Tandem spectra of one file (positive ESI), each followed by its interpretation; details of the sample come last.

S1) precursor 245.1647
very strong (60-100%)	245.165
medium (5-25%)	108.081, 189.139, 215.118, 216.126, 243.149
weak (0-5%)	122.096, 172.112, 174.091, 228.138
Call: The ion is C15H21N2O+. Confidence 0.98. RT 4.5 min.
Annotated peaks: 108.081: C7H10N+ (loss of C8H11NO); 122.096: C8H12N+ (loss of C7H9NO); 172.112: C12H14N+ (loss of C3H7NO); 174.091: C11H12NO+ (loss of C4H9N); 189.139: C12H17N2+ (loss of C3H4O); 215.118: C13H15N2O+ (loss of C2H6); 216.126: C13H16N2O+•; 228.138: C15H18NO+ (loss of NH3); 245.165: C15H21N2O+ precursor

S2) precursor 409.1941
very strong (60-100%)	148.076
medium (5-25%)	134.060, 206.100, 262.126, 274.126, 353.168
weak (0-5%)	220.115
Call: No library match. Tentative formulas, best first: C24H29N2O2S+ (100% of fragment height). The first would be C24H28N2O2S as [M+H]+. Under C24H29N2O2S+: fragments: 353.168 C21H25N2OS+, 274.126 C16H20NOS+, 262.126 C15H20NOS+, 220.115 C13H18NS+, 206.100 C12H16NS+, 148.076 C9H10NO+, 134.060 C8H8NO+. RT 4.5 min.

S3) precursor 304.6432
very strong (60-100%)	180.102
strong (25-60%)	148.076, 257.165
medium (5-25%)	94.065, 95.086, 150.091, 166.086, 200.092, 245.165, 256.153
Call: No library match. No confident formula. By mass alone: 95.086 C7H11+, 94.065 C6H8N+. RT 4.5 min.

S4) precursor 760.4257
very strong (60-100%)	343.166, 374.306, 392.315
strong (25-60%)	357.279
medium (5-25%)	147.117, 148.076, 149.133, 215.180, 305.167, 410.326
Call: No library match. No confident formula. By mass alone: 147.117 C11H15+. RT 4.5 min.

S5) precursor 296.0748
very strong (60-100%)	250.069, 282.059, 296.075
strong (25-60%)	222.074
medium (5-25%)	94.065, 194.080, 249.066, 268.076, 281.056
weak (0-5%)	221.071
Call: Tentative composition C12H19NNaO2S2+. This ion alone may not settle the call. Confidence 0.70. RT 4.6 min.
Annotated peaks: 94.065: C6H8N+; 250.069: C11H17NNaS2+ (loss of CH2O2); 282.059: C11H17NNaO2S2+ (loss of CH2); 296.075: C12H19NNaO2S2+ precursor

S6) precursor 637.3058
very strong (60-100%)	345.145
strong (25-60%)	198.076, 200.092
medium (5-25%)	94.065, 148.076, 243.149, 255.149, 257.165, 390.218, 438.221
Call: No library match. Tentative formulas, best first: C34H45N4O6S+ (100% of fragment height); C28H46N4NaO11+ (100% of fragment height). By mass alone: 94.065 C6H8N+. RT 4.6 min.

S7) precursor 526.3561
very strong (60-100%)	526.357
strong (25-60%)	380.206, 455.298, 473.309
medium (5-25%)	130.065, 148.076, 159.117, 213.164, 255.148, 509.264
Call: Tentative composition C29H52NO5S+. Confidence 0.80. RT 4.7 min.
Ranked candidates for C29H48O5S [M+NH4]+: CCSC(=O)C(C)C(=O)CCC(C)C1CCC2C3C(O)CC4CC(O)CCC4(C)C3CC(O)C12C 0.20; other 0.80
Annotated peaks: 130.065: C9H8N+; 148.076: C9H10NO+; 159.117: C12H15+; 213.164: C16H21+; 455.298: C29H43O2S+ (loss of H9NO3); 473.309: C29H45O3S+ (loss of 2 H2O + NH3); 526.357: C29H52NO5S+ precursor

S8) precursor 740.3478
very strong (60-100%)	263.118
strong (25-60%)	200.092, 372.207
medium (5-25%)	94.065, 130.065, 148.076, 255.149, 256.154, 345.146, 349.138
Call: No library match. No confident formula. By mass alone: 130.065 C9H8N+, 94.065 C6H8N+. RT 4.8 min.

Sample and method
Source given for the study: environmental samples
Mass spectrometer: Q Exactive
Method: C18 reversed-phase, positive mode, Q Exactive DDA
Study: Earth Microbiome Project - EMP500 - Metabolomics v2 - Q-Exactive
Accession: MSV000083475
